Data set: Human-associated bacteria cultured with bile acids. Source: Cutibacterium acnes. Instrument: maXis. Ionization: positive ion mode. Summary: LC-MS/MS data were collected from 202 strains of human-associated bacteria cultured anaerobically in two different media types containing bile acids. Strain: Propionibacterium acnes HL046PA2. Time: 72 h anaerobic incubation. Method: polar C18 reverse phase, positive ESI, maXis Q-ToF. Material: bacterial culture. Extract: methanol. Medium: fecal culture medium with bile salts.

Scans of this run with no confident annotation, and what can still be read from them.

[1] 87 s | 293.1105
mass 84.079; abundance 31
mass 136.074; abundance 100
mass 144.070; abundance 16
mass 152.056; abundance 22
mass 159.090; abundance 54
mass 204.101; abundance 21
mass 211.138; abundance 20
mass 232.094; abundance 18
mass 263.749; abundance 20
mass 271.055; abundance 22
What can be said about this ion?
No annotation.

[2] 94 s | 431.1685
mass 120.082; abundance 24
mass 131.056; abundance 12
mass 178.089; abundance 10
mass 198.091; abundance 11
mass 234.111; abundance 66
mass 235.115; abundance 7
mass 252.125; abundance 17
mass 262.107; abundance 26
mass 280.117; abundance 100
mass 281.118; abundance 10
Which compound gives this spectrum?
Unknown.

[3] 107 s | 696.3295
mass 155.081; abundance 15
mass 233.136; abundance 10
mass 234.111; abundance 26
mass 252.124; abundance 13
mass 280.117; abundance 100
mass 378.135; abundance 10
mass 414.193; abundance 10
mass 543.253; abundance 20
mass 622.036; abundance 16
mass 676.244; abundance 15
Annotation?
No annotation.

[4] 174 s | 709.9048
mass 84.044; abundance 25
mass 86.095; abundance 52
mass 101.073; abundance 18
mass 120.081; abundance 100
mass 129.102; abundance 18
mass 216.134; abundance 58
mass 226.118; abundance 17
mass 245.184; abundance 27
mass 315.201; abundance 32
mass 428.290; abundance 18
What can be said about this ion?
Small ions: 129.102 C6H13N2O+, 120.081 C8H10N+, 84.044 C4H6NO+.
